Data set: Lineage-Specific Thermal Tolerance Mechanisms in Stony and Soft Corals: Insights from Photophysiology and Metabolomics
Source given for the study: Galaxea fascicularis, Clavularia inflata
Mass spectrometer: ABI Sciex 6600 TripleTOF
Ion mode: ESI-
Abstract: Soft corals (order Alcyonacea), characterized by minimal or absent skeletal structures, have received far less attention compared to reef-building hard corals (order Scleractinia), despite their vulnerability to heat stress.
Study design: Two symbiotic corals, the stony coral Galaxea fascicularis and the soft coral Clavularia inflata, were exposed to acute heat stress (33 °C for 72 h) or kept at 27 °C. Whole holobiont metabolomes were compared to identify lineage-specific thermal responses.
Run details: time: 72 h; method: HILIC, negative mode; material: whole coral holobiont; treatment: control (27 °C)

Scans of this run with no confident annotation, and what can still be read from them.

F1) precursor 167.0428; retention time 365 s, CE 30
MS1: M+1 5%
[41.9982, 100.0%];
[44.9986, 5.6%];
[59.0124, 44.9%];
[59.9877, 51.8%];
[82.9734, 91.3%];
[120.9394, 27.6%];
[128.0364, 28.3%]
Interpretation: Best ion formula, uncertain: C5H8N2NaO3-. Another ion of the same compound would help confirm this.

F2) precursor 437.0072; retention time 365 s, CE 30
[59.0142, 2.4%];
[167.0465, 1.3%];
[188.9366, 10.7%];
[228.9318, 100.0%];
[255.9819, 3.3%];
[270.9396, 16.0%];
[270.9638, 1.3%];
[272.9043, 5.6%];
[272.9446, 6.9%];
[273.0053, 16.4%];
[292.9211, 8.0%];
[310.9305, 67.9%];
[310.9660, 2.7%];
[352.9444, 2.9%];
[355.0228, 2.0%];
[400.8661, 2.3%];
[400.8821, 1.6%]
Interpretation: Likely inorganic or metal-containing ion. The spectrum may be mixed.

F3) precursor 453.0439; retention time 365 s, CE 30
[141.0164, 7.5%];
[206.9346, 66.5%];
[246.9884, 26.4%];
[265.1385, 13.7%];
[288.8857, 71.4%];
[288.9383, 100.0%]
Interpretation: Likely inorganic or metal-containing ion. The spectrum may be mixed.

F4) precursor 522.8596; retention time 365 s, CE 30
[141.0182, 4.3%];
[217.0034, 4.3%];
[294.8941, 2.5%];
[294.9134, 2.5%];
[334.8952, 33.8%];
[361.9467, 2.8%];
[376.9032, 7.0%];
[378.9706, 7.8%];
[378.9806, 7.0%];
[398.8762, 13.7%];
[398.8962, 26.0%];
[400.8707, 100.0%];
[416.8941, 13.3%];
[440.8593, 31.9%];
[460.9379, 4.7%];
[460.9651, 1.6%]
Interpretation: Likely inorganic or metal-containing ion. A better scan would help confirm this.

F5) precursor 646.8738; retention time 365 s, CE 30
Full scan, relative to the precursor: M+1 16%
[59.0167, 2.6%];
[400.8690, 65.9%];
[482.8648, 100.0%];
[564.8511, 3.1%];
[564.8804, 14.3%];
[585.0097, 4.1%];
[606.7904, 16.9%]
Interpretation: Likely inorganic or metal-containing ion.

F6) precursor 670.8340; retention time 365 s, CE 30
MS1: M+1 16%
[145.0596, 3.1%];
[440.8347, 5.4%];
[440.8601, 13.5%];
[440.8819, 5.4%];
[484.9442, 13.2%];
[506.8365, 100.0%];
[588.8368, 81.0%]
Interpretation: Likely inorganic or metal-containing ion.

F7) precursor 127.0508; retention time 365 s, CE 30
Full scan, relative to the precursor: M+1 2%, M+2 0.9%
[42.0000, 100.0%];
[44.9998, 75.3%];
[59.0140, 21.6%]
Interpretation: Ion formula C5H7N2O2-; adduct and structure open. A better scan would help confirm this. Some main peaks are unassigned, so the spectrum may be mixed.

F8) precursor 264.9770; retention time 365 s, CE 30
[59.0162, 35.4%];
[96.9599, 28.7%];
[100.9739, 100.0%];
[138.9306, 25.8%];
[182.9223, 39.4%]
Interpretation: Likely inorganic or metal-containing ion. The spectrum may be mixed.

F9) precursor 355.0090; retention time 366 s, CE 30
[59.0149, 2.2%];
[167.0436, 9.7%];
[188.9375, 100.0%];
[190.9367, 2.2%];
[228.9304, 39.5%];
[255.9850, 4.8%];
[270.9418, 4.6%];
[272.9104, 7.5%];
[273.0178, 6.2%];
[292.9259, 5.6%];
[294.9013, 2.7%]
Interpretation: Likely inorganic or metal-containing ion. The spectrum may be mixed.

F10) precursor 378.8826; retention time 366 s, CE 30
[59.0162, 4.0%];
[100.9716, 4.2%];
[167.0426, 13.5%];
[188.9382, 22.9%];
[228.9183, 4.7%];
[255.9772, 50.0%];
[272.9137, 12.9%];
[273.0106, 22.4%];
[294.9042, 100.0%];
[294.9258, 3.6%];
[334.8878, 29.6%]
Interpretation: Likely inorganic or metal-containing ion. The spectrum may be mixed.

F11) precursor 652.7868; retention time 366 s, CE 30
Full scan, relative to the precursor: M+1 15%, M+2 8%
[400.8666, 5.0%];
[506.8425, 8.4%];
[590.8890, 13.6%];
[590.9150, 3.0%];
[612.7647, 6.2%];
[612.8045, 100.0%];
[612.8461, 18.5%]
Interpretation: Likely inorganic or metal-containing ion. A better scan would help confirm this.

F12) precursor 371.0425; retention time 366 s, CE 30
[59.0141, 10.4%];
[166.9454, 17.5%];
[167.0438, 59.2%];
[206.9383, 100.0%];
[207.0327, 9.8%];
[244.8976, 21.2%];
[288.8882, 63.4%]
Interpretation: Likely inorganic or metal-containing ion.

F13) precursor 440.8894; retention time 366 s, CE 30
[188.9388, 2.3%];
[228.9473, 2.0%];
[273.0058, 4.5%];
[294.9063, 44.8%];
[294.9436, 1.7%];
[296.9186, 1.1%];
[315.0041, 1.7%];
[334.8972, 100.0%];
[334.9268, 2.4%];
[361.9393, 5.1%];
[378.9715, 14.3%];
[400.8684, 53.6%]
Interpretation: Likely inorganic or metal-containing ion.

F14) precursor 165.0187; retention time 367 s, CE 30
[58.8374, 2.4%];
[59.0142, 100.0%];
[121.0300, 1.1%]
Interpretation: C8H5O4-; most likely C8H6O4 as [M-H]-. No structure assigned. The spectrum may be mixed.

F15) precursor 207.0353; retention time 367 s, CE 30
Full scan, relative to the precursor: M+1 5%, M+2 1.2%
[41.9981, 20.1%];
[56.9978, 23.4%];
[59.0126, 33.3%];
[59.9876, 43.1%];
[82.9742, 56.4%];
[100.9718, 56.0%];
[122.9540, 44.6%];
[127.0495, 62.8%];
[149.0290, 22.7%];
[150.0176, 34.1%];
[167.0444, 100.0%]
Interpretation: Not annotated.

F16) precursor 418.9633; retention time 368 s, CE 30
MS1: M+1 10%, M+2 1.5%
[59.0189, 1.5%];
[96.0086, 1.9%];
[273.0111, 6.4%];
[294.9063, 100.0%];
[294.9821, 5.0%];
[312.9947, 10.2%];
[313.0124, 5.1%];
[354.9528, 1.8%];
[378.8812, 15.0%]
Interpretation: Likely inorganic or metal-containing ion. A better scan would help confirm this.
